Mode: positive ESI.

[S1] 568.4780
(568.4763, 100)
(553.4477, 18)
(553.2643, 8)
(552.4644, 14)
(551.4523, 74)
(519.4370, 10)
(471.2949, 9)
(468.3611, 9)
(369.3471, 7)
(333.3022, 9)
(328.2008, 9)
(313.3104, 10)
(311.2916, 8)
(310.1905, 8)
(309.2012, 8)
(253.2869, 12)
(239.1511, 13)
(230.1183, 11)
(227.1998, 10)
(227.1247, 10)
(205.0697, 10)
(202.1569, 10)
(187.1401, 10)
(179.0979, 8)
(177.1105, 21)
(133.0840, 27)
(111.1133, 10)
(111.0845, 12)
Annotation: Tentative composition C30H66NO8+. A better scan would help confirm this. tR 468 s.

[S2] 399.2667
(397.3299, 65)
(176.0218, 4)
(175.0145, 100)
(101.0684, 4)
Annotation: Tentative composition C22H40O4P+. Estimated probability 0.67. tR 473 s.
Possible structures for C22H39O4P [M+H]+ (probability): 0.15 bis(2-ethylhexyl) phenyl phosphate, CCCCC(CC)COP(=O)(OCC(CC)CCCC)Oc1ccccc1; 0.10 bis(6-methylheptyl) phenyl phosphate, CC(C)CCCCCOP(=O)(OCCCCCC(C)C)Oc1ccccc1; 0.06 dioctyl phenyl phosphate, CCCCCCCCOP(=O)(OCCCCCCCC)Oc1ccccc1; 0.69 something else
Assigned peaks: 175.0145 C6H8O4P+

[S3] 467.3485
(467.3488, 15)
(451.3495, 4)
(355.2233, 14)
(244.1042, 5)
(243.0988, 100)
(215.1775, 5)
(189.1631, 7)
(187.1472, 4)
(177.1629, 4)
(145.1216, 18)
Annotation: Tentative composition C31H47O3+. A better scan would help confirm this. Some main peaks are unassigned, so the spectrum may be mixed. tR 474 s.

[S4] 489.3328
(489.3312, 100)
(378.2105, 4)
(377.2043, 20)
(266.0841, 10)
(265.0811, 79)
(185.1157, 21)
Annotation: Tentative composition C24H51NaO6P+. Estimated probability 0.67. tR 475 s.
Assigned peaks: 265.0811 C8H19NaO6P+; 377.2043 C16H35NaO6P+; 489.3312 precursor

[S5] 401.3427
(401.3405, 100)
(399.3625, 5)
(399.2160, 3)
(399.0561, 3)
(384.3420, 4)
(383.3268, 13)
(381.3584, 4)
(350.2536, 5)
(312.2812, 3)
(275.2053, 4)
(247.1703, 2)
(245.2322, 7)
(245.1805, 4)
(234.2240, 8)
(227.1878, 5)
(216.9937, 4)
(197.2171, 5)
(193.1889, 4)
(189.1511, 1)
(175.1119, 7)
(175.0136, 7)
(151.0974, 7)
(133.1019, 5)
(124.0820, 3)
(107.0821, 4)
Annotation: C27H45O2+; most likely C27H44O2 as [M+H]+. No structure assigned. tR 482 s.

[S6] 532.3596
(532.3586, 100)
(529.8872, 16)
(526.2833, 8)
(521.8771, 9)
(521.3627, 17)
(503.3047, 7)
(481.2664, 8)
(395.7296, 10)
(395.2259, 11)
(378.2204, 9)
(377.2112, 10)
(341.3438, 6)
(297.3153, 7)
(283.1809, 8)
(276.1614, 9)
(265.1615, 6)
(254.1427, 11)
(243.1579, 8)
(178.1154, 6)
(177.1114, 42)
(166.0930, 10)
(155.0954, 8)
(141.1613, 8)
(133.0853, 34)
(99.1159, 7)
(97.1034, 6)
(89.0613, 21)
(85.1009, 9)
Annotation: By mass alone: 99.1159 C7H15+, 85.1009 C6H13+. tR 487 s.

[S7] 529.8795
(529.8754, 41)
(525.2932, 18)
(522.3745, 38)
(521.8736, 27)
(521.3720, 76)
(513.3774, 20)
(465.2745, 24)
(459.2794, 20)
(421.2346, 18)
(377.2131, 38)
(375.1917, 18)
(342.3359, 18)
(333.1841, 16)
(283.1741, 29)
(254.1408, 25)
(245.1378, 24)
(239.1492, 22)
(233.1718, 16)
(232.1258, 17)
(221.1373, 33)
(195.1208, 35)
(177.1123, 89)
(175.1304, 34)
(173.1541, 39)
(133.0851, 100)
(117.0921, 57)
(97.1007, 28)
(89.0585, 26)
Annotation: By mass alone: 117.0921 C6H13O2+, 97.1007 C7H13+, 89.0585 C4H9O2+. Commonly read as 89.0585 (polyethylene glycol unit), though other structures fit. tR 488 s.

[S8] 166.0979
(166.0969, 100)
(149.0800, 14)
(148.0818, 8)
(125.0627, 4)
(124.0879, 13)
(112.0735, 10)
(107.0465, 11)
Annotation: Tentative composition C8H12N3O+. A better scan would help confirm this. tR 490 s.

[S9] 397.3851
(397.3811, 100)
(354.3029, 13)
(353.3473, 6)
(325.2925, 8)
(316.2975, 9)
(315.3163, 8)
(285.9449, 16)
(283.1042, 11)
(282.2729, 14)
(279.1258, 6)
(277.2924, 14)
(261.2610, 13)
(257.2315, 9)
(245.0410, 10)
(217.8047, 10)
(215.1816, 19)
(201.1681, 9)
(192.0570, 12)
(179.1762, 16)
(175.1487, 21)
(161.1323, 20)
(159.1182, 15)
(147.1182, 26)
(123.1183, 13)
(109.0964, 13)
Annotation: Tentative composition C29H49+. A better scan would help confirm this. tR 490 s.

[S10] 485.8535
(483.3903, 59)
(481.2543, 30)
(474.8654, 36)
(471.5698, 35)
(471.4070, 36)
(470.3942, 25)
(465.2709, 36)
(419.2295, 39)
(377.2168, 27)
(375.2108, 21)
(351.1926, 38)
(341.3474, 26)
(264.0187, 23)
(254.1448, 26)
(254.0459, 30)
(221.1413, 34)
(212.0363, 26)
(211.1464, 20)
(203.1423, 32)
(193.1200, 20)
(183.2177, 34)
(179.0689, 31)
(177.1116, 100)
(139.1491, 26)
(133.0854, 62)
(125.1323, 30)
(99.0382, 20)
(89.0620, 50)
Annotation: By mass alone: 139.1491 C10H19+, 125.1323 C9H17+. tR 491 s.

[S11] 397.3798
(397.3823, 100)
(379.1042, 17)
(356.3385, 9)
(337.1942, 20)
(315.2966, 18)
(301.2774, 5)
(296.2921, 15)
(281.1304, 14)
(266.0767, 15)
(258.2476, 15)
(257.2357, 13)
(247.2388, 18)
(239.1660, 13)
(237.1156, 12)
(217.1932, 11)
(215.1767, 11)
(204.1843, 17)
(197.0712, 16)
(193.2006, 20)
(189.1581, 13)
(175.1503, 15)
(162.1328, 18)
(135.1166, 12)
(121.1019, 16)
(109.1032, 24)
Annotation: Tentative composition C29H49+. A better scan would help confirm this. Some main peaks are unassigned, so the spectrum may be mixed. tR 491 s.

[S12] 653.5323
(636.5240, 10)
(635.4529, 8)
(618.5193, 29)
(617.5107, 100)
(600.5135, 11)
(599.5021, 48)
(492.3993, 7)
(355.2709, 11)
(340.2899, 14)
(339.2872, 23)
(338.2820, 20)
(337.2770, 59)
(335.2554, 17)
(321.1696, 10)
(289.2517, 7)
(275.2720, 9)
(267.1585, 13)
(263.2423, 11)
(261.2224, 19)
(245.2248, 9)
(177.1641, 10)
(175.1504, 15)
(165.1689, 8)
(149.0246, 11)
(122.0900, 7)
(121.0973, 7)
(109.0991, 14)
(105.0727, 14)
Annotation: Tentative composition C39H73O7+. tR 492 s.
Assigned peaks: 177.1641 C13H21+; 245.2248 C18H29+; 261.2224 C18H29O+; 267.1585 C15H23O4+; 275.2720 C20H35+; 289.2517 C20H33O+; 321.1696 C18H25O5+; 335.2554 C21H35O3+; 339.2872 C21H39O3+; 599.5021 C39H67O4+ (loss of 3 H2O); 600.5135 C39H68O4+•; 617.5107 C39H69O5+ (loss of 2 H2O); 618.5193 C39H70O5+•

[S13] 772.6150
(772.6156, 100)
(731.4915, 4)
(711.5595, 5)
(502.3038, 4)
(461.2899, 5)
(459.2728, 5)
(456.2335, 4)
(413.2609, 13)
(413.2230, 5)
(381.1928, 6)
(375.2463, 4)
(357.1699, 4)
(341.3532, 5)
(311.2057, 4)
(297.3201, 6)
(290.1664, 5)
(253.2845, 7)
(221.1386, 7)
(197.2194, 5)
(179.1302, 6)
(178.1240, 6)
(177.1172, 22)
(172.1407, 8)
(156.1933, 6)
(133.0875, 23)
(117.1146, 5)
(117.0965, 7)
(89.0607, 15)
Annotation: Tentative composition C40H86NO12+. tR 495 s.

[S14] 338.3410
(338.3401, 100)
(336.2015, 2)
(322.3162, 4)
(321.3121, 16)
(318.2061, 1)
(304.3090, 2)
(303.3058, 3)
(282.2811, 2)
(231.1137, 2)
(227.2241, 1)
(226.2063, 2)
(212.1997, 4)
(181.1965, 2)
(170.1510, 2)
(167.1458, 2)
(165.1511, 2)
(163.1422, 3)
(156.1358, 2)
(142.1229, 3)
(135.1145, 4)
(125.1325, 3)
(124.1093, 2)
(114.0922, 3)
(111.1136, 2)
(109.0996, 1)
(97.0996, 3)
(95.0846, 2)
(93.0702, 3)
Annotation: The ion is C22H44NO+. tR 497 s.

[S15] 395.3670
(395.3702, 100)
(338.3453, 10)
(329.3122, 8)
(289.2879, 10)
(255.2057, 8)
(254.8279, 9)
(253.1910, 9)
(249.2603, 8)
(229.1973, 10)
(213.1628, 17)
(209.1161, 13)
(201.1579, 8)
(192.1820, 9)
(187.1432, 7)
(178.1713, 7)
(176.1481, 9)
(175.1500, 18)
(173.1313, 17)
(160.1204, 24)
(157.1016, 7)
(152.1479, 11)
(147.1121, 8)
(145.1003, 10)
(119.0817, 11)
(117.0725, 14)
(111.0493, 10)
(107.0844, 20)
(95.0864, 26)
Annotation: Tentative composition C29H47+. tR 497 s.

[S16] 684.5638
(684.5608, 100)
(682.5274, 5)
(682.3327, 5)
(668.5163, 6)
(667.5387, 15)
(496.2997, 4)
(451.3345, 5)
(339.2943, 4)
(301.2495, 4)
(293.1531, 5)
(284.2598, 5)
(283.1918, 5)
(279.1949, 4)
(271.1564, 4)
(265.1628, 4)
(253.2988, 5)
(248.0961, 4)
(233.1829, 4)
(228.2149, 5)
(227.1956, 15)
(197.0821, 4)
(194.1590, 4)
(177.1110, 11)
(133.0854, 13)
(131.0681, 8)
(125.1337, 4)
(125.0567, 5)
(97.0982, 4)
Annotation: Tentative composition C36H78NO10+. tR 498 s.

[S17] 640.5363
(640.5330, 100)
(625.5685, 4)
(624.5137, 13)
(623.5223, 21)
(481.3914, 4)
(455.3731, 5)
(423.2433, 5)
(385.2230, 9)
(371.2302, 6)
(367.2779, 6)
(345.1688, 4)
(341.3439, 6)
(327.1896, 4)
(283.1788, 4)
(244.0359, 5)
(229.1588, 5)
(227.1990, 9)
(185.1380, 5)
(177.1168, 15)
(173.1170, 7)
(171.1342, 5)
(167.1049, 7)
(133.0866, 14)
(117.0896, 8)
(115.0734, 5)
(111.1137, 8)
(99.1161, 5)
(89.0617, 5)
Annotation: Tentative composition C34H74NO9+. tR 500 s.

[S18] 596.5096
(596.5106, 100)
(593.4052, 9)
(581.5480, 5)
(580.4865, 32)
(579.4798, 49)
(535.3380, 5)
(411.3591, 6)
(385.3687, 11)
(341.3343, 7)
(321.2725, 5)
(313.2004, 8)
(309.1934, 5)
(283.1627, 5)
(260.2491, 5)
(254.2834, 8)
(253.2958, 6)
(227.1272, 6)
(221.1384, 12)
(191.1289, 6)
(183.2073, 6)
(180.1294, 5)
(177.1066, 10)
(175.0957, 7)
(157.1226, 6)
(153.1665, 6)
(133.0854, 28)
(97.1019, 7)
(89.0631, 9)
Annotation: Tentative composition C32H70NO8+. Estimated probability 0.58. tR 500 s.
Possible structures for C32H66O8 [M+NH4]+ (probability): 0.20 CCCCCCCCCCCCCCCCCCOCCOCCOCCOCCOCCOCCOCCO; 0.80 something else
Assigned peaks: 97.1019 C7H13+; 157.1226 C9H17O2+; 175.0957 C8H15O4+; 191.1289 C9H19O4+; 227.1272 C12H19O4+; 254.2834 C17H36N+; 313.2004 C17H29O5+; 579.4798 C32H67O8+ (loss of NH3); 596.5106 precursor

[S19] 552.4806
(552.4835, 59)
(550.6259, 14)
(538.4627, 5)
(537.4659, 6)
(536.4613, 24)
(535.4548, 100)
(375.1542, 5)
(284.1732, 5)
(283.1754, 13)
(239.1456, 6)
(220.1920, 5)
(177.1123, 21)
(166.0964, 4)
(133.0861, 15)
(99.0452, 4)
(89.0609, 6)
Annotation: Tentative composition C30H66NO7+. A better scan would help confirm this. Estimated probability 0.73. tR 502 s.
Possible structures for C30H62O7 [M+NH4]+ (probability): 0.27 CCCCCCCCCCCCCCCCCCOCCOCCOCCOCCOCCOCCO; 0.73 something else
Assigned peaks: 99.0452 C5H7O2+; 220.1920 C11H26NO3+; 283.1754 C12H27O7+; 535.4548 C30H63O7+ (loss of NH3); 552.4835 precursor

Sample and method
Sample origin: Homo sapiens
Instrument: maXis
Preparation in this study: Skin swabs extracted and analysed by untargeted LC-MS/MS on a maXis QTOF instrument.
Clinical group: psoriasis
Material: skin swab
Study: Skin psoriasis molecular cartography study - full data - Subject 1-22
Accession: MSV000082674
